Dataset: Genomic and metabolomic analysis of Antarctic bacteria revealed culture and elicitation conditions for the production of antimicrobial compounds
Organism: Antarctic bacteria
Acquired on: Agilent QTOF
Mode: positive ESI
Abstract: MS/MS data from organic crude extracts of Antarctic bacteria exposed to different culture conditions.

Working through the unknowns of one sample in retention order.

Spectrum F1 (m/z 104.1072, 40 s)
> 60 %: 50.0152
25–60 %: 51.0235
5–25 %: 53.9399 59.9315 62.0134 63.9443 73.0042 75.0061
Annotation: Formula candidates: C5H14NO+ (score 0.24, explains 45%).

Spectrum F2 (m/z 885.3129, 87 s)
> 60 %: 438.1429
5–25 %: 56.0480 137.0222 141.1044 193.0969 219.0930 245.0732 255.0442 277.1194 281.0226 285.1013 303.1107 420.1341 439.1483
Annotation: By mass alone: 56.0480 C3H6N+.

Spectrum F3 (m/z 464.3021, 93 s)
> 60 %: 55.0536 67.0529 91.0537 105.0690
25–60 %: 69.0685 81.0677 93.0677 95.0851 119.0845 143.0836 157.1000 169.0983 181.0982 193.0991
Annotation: By mass alone: 69.0685 C5H9+, 55.0536 C4H7+.

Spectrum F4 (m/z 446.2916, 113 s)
> 60 %: 81.0688 [C6H9+] 91.0539 [C7H7+] 105.0698 [C8H9+] 145.1003 [C11H13+]
25–60 %: 67.0547 [C5H7+] 79.0541 [C6H7+] 93.0689 [C7H9+] 109.1024 [C8H13+] 117.0683 [C9H9+] 119.0851 [C9H11+] 129.0691 [C10H9+] 131.0868 173.1319 [C13H17+] 196.1218
Annotation: Ion formula probably C26H40NO5+. A better scan would help confirm this. Estimated probability 0.78.

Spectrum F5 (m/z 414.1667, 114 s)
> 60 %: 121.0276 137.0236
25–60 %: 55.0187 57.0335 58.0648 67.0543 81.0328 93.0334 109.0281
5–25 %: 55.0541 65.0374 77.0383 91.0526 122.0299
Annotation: Formula candidates: C26H24NO4+ (score 0.20, explains 95%). By mass alone: 67.0543 C5H7+, 58.0648 C3H8N+, 57.0335 C3H5O+, 55.0541 C4H7+, 55.0187 C3H3O+.

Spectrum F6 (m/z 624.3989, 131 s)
> 60 %: 125.0707 [C6H9N2O+]
25–60 %: 56.0493 [C3H6N+] 57.0702 [C4H9+] 72.0811 [C4H10N+] 155.1394 212.1037
5–25 %: 60.0445 [C2H6NO+] 71.0860 [C5H11+] 74.0594 [C3H8NO+] 85.1021 [C6H13+] 86.0950 [C5H12N+] 126.0735 210.1868 213.1026 [C13H13N2O+]
Annotation: Ion formula probably C31H54N5O8+. This ion alone may not settle the call. Estimated probability 0.58.

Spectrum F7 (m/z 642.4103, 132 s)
> 60 %: 72.0806 [C4H10N+]
25–60 %: 56.0490 [C3H6N+] 60.0444 [C2H6NO+] 86.0964 [C5H12N+]
5–25 %: 55.0539 [C4H7+] 57.0695 [C4H9+] 69.0706 [C5H9+] 71.0849 [C5H11+] 74.0596 [C3H8NO+] 81.0695 [C6H9+] 143.0783 155.1414 210.1843 [C13H24NO+] 238.1776
Annotation: Ion formula probably C31H56N5O9+. Estimated probability 0.82.

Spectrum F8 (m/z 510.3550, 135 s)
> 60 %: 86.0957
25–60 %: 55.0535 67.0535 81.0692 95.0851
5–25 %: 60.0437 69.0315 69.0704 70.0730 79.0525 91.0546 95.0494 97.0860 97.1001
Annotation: Formula candidates: C32H48NO4+ (score 0.57, explains 85%). The first would be C32H47NO4 as [M+H]+. If C32H48NO4+: assigned ions: 97.1001 C7H13+, 95.0851 C7H11+, 95.0494 C6H7O+, 91.0546 C7H7+, 86.0957 C5H12N+, 81.0692 C6H9+, 79.0525 C6H7+, 69.0704 C5H9+, 67.0535 C5H7+, 60.0437 C2H6NO+, 55.0535 C4H7+.

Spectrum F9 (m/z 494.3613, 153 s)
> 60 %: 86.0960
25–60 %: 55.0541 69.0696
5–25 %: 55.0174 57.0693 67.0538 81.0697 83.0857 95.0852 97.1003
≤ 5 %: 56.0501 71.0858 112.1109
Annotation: Formula candidates: C32H48NO3+ (score 0.39, explains 92%). By mass alone: 97.1003 C7H13+, 86.0960 C5H12N+, 83.0857 C6H11+, 69.0696 C5H9+, 57.0693 C4H9+, 55.0541 C4H7+, 55.0174 C3H3O+. Commonly read as 86.0960 (leucine or isoleucine immonium), though other structures fit.
